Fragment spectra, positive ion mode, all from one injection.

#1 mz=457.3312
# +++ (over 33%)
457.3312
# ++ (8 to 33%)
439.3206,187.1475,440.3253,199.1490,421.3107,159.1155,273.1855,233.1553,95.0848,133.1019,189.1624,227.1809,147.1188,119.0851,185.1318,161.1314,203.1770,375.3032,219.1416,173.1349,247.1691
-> Composition C29H45O4+; not identified further. Eluted at 334 s.

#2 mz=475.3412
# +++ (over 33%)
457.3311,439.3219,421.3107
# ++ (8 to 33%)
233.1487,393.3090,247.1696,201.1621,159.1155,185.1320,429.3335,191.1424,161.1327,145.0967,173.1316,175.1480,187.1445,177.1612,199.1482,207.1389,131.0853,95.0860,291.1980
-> Tentative composition C29H47O5+. Another ion of the same compound would help confirm this. Eluted at 334 s.

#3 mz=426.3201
# +++ (over 33%)
373.2720 [C24H37O3+ (loss of 2 H2O + NH3)],355.2614 [C24H35O2+ (loss of H9NO3)]
# ++ (8 to 33%)
391.2848,374.2838,426.3219 [C24H44NO5+ precursor],356.2680,199.1470 [C15H19+],147.1160 [C11H15+],177.1630 [C13H21+],207.1376 [C13H19O2+],371.2520,337.2506 [C24H33O+ (loss of H11NO4)],181.1023,173.1321 [C13H17+],187.1436,231.1713,375.2836,227.1406
# + (up to 8%)
107.0859 [C8H11+],269.1317,159.1159 [C12H15+],213.1637 [C16H21+]
-> Likely cholic acid, CC(CCC(=O)O)C1CCC2C3C(O)CC4CC(O)CCC4(C)C3CC(O)C12C or a close isomer (C24H40O5, [M+NH4]+). Likely class: Steroids and steroid derivatives. Confidence 0.89. Eluted at 334 s.
Structure candidates for C24H40O5 [M+NH4]+, most likely first: cholic acid, CC(CCC(=O)O)C1CCC2C3C(O)CC4CC(O)CCC4(C)C3CC(O)C12C (0.35); Muricholic acid, CC(CCC(=O)O)C1CCC2C3C(O)C(O)C4CC(O)CCC4(C)C3CCC12C (0.16); 1,3,12-Trihydroxycholan-24-oic acid, CC(CCC(=O)O)C1CCC2C3CCC4CC(O)CC(O)C4(C)C3CC(O)C12C (0.05); avicholic acid, CC(CCC(=O)O)C1C(O)CC2C3C(O)CC4CC(O)CCC4(C)C3CCC21C (0.04); 6a,12a-Dihydroxylithocholic acid, CC(CCC(=O)O)C1CCC2C3CC(O)C4CC(O)CCC4(C)C3CC(O)C12C (0.04); not listed (0.36)

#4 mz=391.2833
# +++ (over 33%)
373.2728 [C24H37O3+ (loss of H2O)],355.2613 [C24H35O2+ (loss of 2 H2O)]
# ++ (8 to 33%)
161.1349,391.2838 [C24H39O4+ precursor],374.2765,159.1164 [C12H15+],107.0868,356.2640,213.1621 [C16H21+ (loss of C8H18O4)],147.1140,145.0981,247.1695,207.1350
# + (up to 8%)
261.1871,133.0996,131.0874,121.0962,189.1627 [C14H21+],211.1439,215.1818,95.0860 [C7H11+],219.1414
-> Composition C24H39O4+; not identified further. A better scan would help confirm this. Confidence 0.98. Eluted at 335 s.

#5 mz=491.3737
# +++ (over 33%)
473.3621 [C30H49O4+ (loss of H2O)],455.3499 [C30H47O3+ (loss of 2 H2O)]
# ++ (8 to 33%)
397.3093 [C27H41O2+ (loss of C3H10O3)],437.3395 [C30H45O2+ (loss of 3 H2O)],175.1490,173.1314 [C13H17+],189.1606,145.0998 [C11H13+],419.3278 [C30H43O+ (loss of H8O4)],147.1152,201.1625 [C15H21+],159.1164 [C12H15+],474.3656,207.1739 [C14H23O+],161.1298,456.3561,231.1750,119.0870,149.1321 [C11H17+],133.1013 [C10H13+],491.3701 [C30H51O5+ precursor]
# + (up to 8%)
199.1486
-> C30H51O5+; most likely C30H50O5 as [M+H]+. No structure assigned. Confidence 0.88. Eluted at 336 s.

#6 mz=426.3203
# +++ (over 33%)
355.2630 [C24H35O2+ (loss of H9NO3)],373.2715 [C24H37O3+ (loss of 2 H2O + NH3)]
# ++ (8 to 33%)
356.2650,426.3237 [C24H44NO5+ precursor]
# + (up to 8%)
374.2752,391.2857,213.1631 [C16H21+],145.1021,199.1436,239.1843,119.0861,337.2528,245.1556,133.0994,147.1165,259.1738,357.2691,141.0880,197.1323,255.1783,159.1127,227.1780
-> C24H44NO5+; most likely C24H40O5 as [M+NH4]+. No structure assigned. Likely class: Steroids and steroid derivatives. A better scan would help confirm this. Confidence 0.72. Eluted at 337 s.
Structure candidates for C24H40O5 [M+NH4]+, most likely first: cholic acid, CC(CCC(=O)O)C1CCC2C3C(O)CC4CC(O)CCC4(C)C3CC(O)C12C (0.23); 1,3,12-Trihydroxycholan-24-oic acid, CC(CCC(=O)O)C1CCC2C3CCC4CC(O)CC(O)C4(C)C3CC(O)C12C (0.06); CC(CCC(=O)O)C1CC(O)C2C3CCC4CC(O)CCC4(C)C3C(O)CC12C (0.05); 1beta,3alpha,7alpha-Trihydroxy-5beta-cholan-24-oic Acid, CC(CCC(=O)O)C1CCC2C3C(O)CC4CC(O)CC(O)C4(C)C3CCC12C (0.04); not listed (0.62)

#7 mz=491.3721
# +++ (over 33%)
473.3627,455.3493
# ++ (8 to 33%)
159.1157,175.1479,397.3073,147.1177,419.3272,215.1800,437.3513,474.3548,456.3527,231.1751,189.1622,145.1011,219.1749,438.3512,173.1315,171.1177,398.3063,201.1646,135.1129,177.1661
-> Composition C30H51O5+; not identified further. Eluted at 338 s.

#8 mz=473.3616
# +++ (over 33%)
473.3605 [C30H49O4+ precursor]
# ++ (8 to 33%)
437.3415,455.3494 [C30H47O3+ (loss of H2O)],175.1470 [C13H19+],149.1311 [C11H17+],135.1160 [C10H15+],121.1013 [C9H13+],173.1317 [C13H17+],201.1636 [C15H21+],159.1177,425.3358,95.0842 [C7H11+],189.1619,161.1312 [C12H17+],279.1959,193.1593,187.1485,133.1016 [C10H13+],443.3507 [C29H47O3+ (loss of CH2O)],111.0800 [C7H11O+],217.1590,177.1643
-> Composition C30H49O4+; not identified further. Confidence 1.00. Eluted at 340 s.
Structure candidates for C30H48O4 [M+H]+, most likely first: Triptotriterpenic acid A, CC1(C(=O)O)CC(O)C2(C)CCC3(C)C(=CCC4C5(C)CCC(O)C(C)(C)C5CCC43C)C2C1 (0.13); not listed (0.87)

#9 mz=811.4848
# +++ (over 33%)
175.0591 [C7H11O5+]
# ++ (8 to 33%)
337.1107 [C13H21O10+],127.0391 [C6H7O3+]
# + (up to 8%)
157.0488 [C7H9O4+],176.0637,85.0277,97.0290,145.0475,115.0385,457.3738
-> Tentative composition C43H71O14+. Confidence 0.50. Eluted at 342 s.

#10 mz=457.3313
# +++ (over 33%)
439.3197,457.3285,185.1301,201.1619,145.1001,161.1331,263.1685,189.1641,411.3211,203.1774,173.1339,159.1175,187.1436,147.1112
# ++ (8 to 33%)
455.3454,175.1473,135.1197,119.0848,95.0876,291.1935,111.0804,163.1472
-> Tentative composition C29H45O4+. Eluted at 342 s.

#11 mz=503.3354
# +++ (over 33%)
485.3229 [C30H45O5+ (loss of H2O)],467.3121 [C30H43O4+ (loss of 2 H2O)],439.3193 [C29H43O3+ (loss of CH2O2 + H2O)]
# ++ (8 to 33%)
449.2978,173.1317 [C13H17+],486.3249,421.3098 [C29H41O2+ (loss of CH6O4)],159.1168 [C12H15+],343.2271,468.3142,247.1691 [C16H23O2+],219.1714,501.2827,163.1484 [C12H19+],187.1503,191.1447,201.1376,229.1588,237.1445,121.0958,217.1569 [C15H21O+],233.1533 [C15H21O2+]
-> Composition C30H47O6+; not identified further. A better scan would help confirm this. Confidence 0.97. Eluted at 344 s.

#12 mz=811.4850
# +++ (over 33%)
175.0610,205.0694 [C8H13O6+],457.3664 [C30H49O3+],439.3554 [C30H47O2+],337.1144
# ++ (8 to 33%)
145.0490 [C6H9O4+],458.3748 [C30H50O3+•],459.3730,421.3514 [C23H49O6+],285.0752 [C16H13O5+],440.3651,159.1158 [C12H15+],135.1165 [C10H15+],157.0494 [C7H9O4+],201.1636 [C15H21+],219.1739 [C15H23O+],215.1791 [C16H23+],808.9002,176.0597,589.4353
# + (up to 8%)
109.0328,189.1612
-> C43H71O14+; most likely C43H70O14 as [M+H]+. No structure assigned. A better scan would help confirm this. Confidence 0.74. Eluted at 344 s.

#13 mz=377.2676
# +++ (over 33%)
359.2567 [C23H35O3+ (loss of H2O)]
# ++ (8 to 33%)
323.2388,377.2689 [C23H37O4+ precursor],360.2635 [C23H36O3+•],341.2449 [C23H33O2+ (loss of 2 H2O)],331.2583,283.2017,213.1634 [C16H21+ (loss of C7H16O4)],135.1141,149.1325 [C11H17+]
# + (up to 8%)
295.2446,305.2261 [C23H29+ (loss of H8O4)],357.2803,375.2954,324.2385,342.2535,199.1508,201.1310,187.1485,203.1408,299.2375,147.1164 [C11H15+]
-> C23H37O4+; most likely C23H36O4 as [M+H]+. No structure assigned. Confidence 0.85. Eluted at 344 s.
Structure candidates for C23H36O4 [M+H]+, most likely first: CC(CCC(=O)O)C1CCC2C3CCC4CC(O)CCC4(C)C3CC(=O)C12 (0.14); CC(=O)C1C(CC(=O)O)CC2C3CCC4CC(O)CCC4(C)C3CCC21C (0.13); CC(CC(=O)O)C1CCC2C3C(=O)CC4CC(O)CCC4(C)C3CCC12C (0.10); CC12CCC3C(C(=O)CC4CC(O)CCC43C)C1CCC2CCCC(=O)O (0.06); CC(CC(=O)O)C1CCC2C3CCC4CC(O)CCC4(C)C3CC(=O)C12C (0.04); not listed (0.53)

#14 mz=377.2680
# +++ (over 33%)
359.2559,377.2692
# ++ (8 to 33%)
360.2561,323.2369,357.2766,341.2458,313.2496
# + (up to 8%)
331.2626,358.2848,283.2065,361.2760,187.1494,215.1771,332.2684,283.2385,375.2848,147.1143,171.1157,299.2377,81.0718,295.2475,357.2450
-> Neutral losses: H2O to 359.2559, 2 H2O to 341.2458, 3 H2O to 323.2369. Ranked ion formulas (unconfirmed): C23H37O4+ 0.94. If C23H37O4+: fragment formulas: 359.2559 C23H35O3+, 341.2458 C23H33O2+, 331.2626 C22H35O2+. Eluted at 345 s.

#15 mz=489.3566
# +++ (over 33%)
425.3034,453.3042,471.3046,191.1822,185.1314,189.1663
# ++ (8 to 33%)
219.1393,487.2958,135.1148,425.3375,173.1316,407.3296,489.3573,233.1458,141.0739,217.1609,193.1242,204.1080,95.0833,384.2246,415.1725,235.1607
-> Composition C30H49O5+; not identified further. Much of the strong signal is not assigned to this ion. Eluted at 347 s.

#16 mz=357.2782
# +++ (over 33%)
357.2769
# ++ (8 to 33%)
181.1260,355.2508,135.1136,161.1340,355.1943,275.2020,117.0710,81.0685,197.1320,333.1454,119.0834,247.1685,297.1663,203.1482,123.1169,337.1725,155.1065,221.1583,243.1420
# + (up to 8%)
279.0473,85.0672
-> Tentative composition C24H37O2+. Eluted at 348 s.

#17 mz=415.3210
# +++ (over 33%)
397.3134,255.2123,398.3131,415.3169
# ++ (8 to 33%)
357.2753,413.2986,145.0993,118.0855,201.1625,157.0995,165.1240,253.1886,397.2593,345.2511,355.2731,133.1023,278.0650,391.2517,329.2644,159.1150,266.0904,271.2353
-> Tentative composition C27H43O3+. Much of the strong signal is not assigned to this ion. Eluted at 350 s.

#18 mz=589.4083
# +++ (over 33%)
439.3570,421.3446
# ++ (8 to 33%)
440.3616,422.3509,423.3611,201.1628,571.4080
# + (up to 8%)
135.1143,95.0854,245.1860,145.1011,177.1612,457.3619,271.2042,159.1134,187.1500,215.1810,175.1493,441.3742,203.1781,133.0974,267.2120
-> C35H57O7+; most likely C35H56O7 as [M+H]+. No structure assigned. Eluted at 351 s.

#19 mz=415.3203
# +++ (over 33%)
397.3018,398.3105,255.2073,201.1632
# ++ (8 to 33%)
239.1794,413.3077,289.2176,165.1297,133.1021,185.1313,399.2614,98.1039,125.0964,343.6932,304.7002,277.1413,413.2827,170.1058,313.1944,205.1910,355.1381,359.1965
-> C27H43O3+; most likely C27H42O3 as [M+H]+. No structure assigned. Much of the strong signal is not assigned to this ion. Eluted at 351 s.

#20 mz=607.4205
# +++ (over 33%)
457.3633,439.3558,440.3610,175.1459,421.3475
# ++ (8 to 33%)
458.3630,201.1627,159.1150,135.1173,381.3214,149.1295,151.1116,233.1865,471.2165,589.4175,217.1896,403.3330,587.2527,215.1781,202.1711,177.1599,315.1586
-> Tentative composition C35H59O8+. A better scan would help confirm this. Eluted at 352 s.

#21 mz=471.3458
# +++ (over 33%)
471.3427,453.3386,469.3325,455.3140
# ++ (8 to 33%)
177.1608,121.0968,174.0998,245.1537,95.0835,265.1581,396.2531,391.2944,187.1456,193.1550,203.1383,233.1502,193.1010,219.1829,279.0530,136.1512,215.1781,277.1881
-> Composition C30H47O4+; not identified further. Much of the strong signal is not assigned to this ion. Eluted at 352 s.

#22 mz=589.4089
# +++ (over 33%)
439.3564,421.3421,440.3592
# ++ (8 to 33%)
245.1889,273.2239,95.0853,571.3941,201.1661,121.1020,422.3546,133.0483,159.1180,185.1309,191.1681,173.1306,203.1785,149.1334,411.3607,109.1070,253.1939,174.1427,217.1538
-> Composition C35H57O7+; not identified further. Eluted at 353 s.

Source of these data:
Sample origin: Mus musculus
Acquired on: maXis
Sample metadata: health: autism spectrum disorder model
Study: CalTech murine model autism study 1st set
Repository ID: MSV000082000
